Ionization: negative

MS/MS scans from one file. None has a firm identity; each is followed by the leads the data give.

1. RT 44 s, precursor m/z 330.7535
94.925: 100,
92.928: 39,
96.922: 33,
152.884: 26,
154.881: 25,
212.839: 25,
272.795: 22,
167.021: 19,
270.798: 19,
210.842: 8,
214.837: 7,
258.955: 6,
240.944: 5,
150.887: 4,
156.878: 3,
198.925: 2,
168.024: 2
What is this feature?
Reads as inorganic or metal-containing ion.

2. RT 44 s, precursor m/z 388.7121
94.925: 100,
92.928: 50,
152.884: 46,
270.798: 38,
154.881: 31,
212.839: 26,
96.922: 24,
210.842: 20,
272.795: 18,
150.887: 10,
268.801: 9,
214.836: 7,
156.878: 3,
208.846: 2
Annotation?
Reads as inorganic or metal-containing ion.

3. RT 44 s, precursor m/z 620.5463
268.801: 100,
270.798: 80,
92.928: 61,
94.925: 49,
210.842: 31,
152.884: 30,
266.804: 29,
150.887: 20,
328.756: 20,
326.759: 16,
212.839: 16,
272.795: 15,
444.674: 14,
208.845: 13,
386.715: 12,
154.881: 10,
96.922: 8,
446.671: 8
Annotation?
Reads as inorganic or metal-containing ion.

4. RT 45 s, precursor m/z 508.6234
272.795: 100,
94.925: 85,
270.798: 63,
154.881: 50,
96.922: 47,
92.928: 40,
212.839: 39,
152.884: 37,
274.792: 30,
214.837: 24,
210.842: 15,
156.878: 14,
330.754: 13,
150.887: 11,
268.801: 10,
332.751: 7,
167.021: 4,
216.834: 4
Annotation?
Reads as inorganic or metal-containing ion.

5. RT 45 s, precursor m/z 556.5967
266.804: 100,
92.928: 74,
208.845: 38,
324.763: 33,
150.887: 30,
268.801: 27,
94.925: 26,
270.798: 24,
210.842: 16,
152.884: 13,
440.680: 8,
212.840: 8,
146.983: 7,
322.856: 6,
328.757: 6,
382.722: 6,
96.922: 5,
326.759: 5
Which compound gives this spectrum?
Reads as inorganic or metal-containing ion.

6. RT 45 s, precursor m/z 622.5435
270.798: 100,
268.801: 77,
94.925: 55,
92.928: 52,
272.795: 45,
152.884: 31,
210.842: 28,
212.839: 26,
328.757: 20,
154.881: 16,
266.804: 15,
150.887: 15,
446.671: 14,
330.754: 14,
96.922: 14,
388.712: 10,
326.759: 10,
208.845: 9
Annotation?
Reads as inorganic or metal-containing ion.

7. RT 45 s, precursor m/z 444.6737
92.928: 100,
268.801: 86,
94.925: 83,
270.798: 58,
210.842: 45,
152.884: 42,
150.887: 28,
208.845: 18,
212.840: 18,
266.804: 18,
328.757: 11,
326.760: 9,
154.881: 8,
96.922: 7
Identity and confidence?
Reads as inorganic or metal-containing ion.

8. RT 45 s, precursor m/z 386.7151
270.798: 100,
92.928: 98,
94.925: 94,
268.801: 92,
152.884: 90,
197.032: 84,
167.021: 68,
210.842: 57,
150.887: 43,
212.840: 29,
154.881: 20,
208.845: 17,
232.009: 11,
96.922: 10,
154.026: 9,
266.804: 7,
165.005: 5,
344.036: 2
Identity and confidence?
Reads as inorganic or metal-containing ion.

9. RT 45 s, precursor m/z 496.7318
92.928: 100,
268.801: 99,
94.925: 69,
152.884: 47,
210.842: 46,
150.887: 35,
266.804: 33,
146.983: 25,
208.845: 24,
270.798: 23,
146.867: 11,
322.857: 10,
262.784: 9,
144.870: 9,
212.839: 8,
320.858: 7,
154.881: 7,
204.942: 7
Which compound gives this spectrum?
Reads as inorganic or metal-containing ion.

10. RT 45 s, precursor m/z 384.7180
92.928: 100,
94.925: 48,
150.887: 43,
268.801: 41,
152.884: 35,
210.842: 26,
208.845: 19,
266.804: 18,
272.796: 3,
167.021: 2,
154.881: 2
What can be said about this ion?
Reads as inorganic or metal-containing ion.

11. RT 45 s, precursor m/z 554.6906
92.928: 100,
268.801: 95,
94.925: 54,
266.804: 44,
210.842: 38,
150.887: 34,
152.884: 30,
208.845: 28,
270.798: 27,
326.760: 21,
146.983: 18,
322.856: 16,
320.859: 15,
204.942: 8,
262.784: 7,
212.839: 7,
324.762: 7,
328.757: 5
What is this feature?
Reads as inorganic or metal-containing ion.

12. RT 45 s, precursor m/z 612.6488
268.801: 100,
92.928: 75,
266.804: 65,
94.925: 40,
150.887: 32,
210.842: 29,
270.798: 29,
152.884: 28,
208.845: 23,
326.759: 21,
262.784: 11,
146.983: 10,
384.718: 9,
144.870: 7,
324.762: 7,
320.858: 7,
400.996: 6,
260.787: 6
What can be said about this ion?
Reads as inorganic or metal-containing ion.

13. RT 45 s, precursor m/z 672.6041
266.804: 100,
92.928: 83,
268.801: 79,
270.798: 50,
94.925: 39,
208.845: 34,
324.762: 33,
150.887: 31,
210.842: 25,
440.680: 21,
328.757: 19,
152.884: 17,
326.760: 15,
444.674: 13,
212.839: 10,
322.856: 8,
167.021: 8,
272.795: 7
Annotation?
Reads as inorganic or metal-containing ion.

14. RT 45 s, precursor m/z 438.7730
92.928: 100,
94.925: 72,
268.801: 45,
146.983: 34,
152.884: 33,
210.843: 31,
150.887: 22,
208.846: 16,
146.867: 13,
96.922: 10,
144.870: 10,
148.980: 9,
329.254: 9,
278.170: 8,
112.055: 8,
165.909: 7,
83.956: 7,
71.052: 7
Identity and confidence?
Reads as inorganic or metal-containing ion.

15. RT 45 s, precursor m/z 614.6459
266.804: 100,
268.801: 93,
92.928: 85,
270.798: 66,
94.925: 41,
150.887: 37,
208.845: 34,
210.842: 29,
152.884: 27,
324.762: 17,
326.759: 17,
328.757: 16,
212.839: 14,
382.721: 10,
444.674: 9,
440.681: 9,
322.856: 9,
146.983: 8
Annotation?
Reads as inorganic or metal-containing ion.

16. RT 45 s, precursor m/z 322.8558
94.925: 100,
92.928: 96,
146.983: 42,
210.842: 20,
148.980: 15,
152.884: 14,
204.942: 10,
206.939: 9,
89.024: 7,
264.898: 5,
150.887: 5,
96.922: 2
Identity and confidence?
Reads as inorganic or metal-containing ion.

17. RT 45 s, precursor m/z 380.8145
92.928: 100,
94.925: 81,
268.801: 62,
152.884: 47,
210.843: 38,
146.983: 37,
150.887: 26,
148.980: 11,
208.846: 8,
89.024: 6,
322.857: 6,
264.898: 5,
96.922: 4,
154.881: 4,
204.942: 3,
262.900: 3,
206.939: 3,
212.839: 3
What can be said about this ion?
Reads as inorganic or metal-containing ion.

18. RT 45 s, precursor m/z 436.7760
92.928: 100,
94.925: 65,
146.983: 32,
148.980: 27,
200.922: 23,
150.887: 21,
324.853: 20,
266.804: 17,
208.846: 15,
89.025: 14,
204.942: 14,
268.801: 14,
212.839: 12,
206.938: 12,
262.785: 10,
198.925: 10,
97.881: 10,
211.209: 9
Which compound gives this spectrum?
Reads as inorganic or metal-containing ion.

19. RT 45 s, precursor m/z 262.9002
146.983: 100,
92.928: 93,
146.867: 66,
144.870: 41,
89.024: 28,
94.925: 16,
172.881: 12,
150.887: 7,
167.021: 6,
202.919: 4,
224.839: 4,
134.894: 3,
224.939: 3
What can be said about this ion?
Reads as inorganic or metal-containing ion.

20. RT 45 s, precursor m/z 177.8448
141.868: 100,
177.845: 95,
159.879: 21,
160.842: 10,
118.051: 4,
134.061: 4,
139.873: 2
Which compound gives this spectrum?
Reads as inorganic or metal-containing ion.

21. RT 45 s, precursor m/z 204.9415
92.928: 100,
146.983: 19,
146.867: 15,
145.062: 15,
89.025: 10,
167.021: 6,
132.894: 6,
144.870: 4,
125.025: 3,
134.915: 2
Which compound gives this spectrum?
Reads as inorganic or metal-containing ion.

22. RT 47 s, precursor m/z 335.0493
167.021: 100 <C5H3N4O3- (loss of C5H4N4O3)>
Identity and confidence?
Ion formula C10H7N8O6-; adduct and structure open.

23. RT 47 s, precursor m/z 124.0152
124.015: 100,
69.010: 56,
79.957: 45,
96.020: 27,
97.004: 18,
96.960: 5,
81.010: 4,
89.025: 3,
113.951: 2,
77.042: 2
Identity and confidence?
Losses from the precursor: HCN to 97.004, CO to 96.020.

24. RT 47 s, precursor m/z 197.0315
197.032: 100 <precursor>,
154.026: 71 <C5H4N3O3- (loss of HNCO)>,
162.839: 60,
165.006: 33,
160.842: 26,
122.000: 23 <C4N3O2- (loss of C2H5NO2)>,
139.002: 20 <C4HN3O3-•>,
127.015: 8 <C4H3N2O3- (loss of C2H2N2O)>,
161.843: 7,
85.004: 2,
126.031: 2
What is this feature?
Likely formula C6H6N4O4 ([M-H]-, ion C6H5N4O4-).

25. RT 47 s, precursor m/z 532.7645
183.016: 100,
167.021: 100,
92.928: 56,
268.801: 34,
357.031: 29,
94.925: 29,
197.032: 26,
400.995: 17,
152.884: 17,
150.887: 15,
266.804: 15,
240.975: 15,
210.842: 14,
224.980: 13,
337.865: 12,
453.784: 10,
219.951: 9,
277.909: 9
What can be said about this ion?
Reads as inorganic or metal-containing ion.
